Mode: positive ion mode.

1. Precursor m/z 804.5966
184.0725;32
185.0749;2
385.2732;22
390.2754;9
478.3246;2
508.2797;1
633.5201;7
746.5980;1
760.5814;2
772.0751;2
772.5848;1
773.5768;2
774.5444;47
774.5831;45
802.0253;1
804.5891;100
Ion formula probably C47H83NO7P+. Class: Glycerophospholipids. (p = 0.79). Retention time: 6.7 min.
Peak assignments: m/z 804.5891 C47H83NO7P+ precursor; m/z 774.5831 C46H81NO6P+ (CH2O lost); m/z 774.5444 C45H77NO7P+ (C2H6 lost); m/z 390.2754 C20H41NO4P+; m/z 184.0725 C5H15NO4P+

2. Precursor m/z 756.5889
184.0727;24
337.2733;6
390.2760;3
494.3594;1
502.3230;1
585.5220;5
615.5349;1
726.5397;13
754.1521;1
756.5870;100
Ion formula probably C43H83NO7P+. Class: Glycerophospholipids. (p = 0.85). Retention time: 6.9 min.
Peak assignments: m/z 756.5870 C43H83NO7P+ precursor; m/z 726.5397 C41H77NO7P+ (C2H6 lost); m/z 615.5349 C40H71O4+ (C3H12NO3P lost); m/z 585.5220 C39H69O3+ (C4H14NO4P lost); m/z 390.2760 C20H41NO4P+; m/z 337.2733 C21H37O3+; m/z 184.0727 C5H15NO4P+

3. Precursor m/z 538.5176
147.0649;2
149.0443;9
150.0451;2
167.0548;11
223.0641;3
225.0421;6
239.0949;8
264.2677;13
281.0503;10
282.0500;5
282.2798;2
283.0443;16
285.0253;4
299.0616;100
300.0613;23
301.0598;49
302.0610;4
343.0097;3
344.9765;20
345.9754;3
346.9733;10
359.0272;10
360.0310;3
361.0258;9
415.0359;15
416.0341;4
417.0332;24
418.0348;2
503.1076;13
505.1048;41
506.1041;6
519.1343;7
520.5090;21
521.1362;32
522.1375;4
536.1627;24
Composition C34H68NO3+; not identified further. Much of the strong signal is not assigned to this ion. Retention time: 6.9 min.

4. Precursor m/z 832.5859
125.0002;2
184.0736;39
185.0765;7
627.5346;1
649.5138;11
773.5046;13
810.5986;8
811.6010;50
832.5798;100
Ion formula probably C48H83NO8P+. A better scan would help confirm this. Retention time: 7.0 min.

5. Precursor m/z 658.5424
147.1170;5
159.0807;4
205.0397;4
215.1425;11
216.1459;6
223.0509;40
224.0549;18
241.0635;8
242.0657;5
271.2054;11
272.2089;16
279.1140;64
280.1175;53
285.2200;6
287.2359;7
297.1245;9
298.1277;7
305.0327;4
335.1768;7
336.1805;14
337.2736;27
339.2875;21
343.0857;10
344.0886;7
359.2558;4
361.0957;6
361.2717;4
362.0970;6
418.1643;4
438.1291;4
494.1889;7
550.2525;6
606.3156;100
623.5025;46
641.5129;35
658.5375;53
Ion formula probably C41H72NO5+. A better scan would help confirm this. (p = 0.84). Retention time: 7.4 min.
Peak assignments: m/z 658.5375 C41H72NO5+ precursor; m/z 641.5129 C41H69O5+ (NH3 lost); m/z 623.5025 C41H67O4+ (H2O + NH3 lost); m/z 361.2717 C23H37O3+; m/z 339.2875 C21H39O3+; m/z 337.2736 C21H37O3+; m/z 336.1805 C18H26NO5+; m/z 287.2359 C20H31O+; m/z 285.2200 C20H29O+; m/z 280.1175 C14H18NO5+; m/z 271.2054 C19H27O+; m/z 215.1425 C15H19O+; m/z 159.0807 C11H11O+; m/z 147.1170 C11H15+

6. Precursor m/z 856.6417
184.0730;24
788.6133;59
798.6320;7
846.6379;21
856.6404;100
A weak lead: PC 40:3;O, C48H90NO9P, [M+H]+. (p = 0.59). Retention time: 7.5 min.
Peak assignments: m/z 856.6404 C48H91NO9P+ precursor; m/z 788.6133 C44H87NO8P+ (C4H4O lost); m/z 184.0730 C5H15NO4P+

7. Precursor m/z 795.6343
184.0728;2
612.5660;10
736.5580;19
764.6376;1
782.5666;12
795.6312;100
Likely the lipid SM 39:1;O2 (C44H89N2O6P, [M+Na]+). (p = 0.78). Retention time: 7.6 min.
Peak assignments: m/z 795.6312 C44H89N2NaO6P+ precursor; m/z 736.5580 C41H80NNaO6P+ (C3H9N lost)

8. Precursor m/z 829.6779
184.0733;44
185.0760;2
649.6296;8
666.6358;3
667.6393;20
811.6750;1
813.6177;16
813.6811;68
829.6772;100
Ion formula probably C47H94N2O7P+. Retention time: 7.7 min.

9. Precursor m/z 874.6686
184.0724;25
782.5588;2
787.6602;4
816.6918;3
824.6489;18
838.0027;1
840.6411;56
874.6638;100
A weak lead: PC O-44:7, C52H92NO7P, [M+H]+. (p = 0.59). Retention time: 7.8 min.
Peak assignments: m/z 874.6638 C52H93NO7P+ precursor; m/z 840.6411 C52H89O6P+•; m/z 824.6489 C48H91NO7P+ (C4H2 lost); m/z 184.0724 C5H15NO4P+

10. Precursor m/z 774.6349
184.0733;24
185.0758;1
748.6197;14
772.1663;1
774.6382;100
Ion C44H89NO7P+, likely [M+H]+ of C44H88NO7P; structure open. Class: Glycerophospholipids. (p = 0.90). Retention time: 7.8 min.
Peak assignments: m/z 774.6382 C44H89NO7P+ precursor; m/z 748.6197 C42H87NO7P+ (C2H2 lost); m/z 184.0733 C5H15NO4P+

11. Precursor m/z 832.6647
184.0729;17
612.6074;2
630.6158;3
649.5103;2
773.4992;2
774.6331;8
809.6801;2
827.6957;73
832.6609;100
Composition C48H91NNaO8+; not identified further. This ion alone may not settle the call. Retention time: 7.9 min.

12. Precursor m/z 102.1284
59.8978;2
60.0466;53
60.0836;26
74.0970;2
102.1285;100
Ion formula probably C6H16N+. Retention time: 8.1 min.

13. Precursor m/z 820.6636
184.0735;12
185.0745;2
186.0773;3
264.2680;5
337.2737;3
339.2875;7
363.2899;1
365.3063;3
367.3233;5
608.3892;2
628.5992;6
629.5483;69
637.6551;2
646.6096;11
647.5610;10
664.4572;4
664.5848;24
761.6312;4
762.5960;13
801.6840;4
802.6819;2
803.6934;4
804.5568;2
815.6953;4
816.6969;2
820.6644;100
Ion C47H91NNaO8+, likely [M+Na]+ of C47H91NO8; structure open. A better scan would help confirm this. (p = 0.82). Retention time: 8.3 min.
Peak assignments: m/z 820.6644 C47H91NNaO8+ precursor; m/z 629.5483 C39H74NaO4+ (C8H17NO4 lost); m/z 365.3063 C23H41O3+

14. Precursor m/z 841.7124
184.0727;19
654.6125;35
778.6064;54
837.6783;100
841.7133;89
Ion formula probably C49H98N2O6P+. Much of the strong signal is not assigned to this ion. Retention time: 8.3 min.

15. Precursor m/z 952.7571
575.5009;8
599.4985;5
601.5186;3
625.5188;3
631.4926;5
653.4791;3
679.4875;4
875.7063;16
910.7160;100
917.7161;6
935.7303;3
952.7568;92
Ion formula probably C57H103NNaO8+. This ion alone may not settle the call. (p = 0.86). Retention time: 8.7 min.
Peak assignments: m/z 952.7568 C57H103NNaO8+ precursor; m/z 910.7160 C54H97NNaO8+ (C3H6 lost); m/z 875.7063 C55H96NaO6+ (C2H7NO2 lost); m/z 599.4985 C37H68NaO4+

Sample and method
Sample metadata: run type: pooled QC
Title: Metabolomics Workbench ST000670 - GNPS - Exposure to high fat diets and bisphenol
